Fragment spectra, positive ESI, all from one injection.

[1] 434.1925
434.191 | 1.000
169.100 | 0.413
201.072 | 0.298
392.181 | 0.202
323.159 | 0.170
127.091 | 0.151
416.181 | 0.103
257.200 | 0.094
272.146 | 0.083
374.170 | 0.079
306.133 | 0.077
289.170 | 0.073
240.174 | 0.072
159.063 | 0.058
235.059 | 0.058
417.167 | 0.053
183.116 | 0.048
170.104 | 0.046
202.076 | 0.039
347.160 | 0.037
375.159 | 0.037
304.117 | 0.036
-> Mass differences fit NH3 to 417.167, H2O to 416.181, C2H2O to 392.181, C2H4O2 to 374.170. Fragments: 416.181 C17H30N5O3S2+, 392.181 C15H30N5O3S2+, 374.170 C15H28N5O2S2+, 323.159 C12H27N4O2S2+. C17H32N5O4S2+; most likely C17H31N5O4S2 as [M+H]+. No structure assigned. Class: Carboxylic acids and derivatives. Confidence 0.84. Elutes at 1.2 min.

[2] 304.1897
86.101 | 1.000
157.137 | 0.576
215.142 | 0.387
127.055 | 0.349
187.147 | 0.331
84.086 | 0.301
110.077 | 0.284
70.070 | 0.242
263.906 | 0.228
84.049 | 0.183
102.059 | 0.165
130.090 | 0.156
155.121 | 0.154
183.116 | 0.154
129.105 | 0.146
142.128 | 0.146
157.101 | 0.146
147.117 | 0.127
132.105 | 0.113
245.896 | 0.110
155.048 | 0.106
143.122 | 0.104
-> Tentative composition C13H26N3O5+. This scan alone may not settle the call. Some main peaks are unassigned, so the spectrum may be mixed. Elutes at 1.2 min.

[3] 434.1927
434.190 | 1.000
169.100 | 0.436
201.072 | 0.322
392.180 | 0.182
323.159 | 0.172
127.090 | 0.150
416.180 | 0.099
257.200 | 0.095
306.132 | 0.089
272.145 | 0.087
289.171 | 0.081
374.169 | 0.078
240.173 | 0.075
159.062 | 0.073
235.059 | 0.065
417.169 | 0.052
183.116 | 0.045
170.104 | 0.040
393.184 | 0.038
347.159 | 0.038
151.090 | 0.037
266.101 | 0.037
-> Mass differences fit NH3 to 417.169, H2O to 416.180, C2H2O to 392.180, C2H4O2 to 374.169. Assigned ions: 416.180 C17H30N5O3S2+, 392.180 C15H30N5O3S2+, 323.159 C12H27N4O2S2+, 306.132 C12H24N3O2S2+, 272.145 C12H22N3O2S+, 257.200 C12H25N4O2+. C17H32N5O4S2+; most likely C17H31N5O4S2 as [M+H]+. No structure assigned. Class: Carboxylic acids and derivatives. Confidence 0.85. Elutes at 1.1 min.

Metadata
Species: Mus musculus
Instrument: impact
Study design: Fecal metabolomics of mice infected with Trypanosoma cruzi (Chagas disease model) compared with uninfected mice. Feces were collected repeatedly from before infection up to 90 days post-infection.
Infection phase: post
Health: healthy
Extract: 50% methanol
Material: feces
Time: day 64 post-infection
Treatment: uninfected control
Latitude and longitude as deposited: 32.84 N, 117.26 W
Method: LC-MS C18 positive ESI, maXis Impact
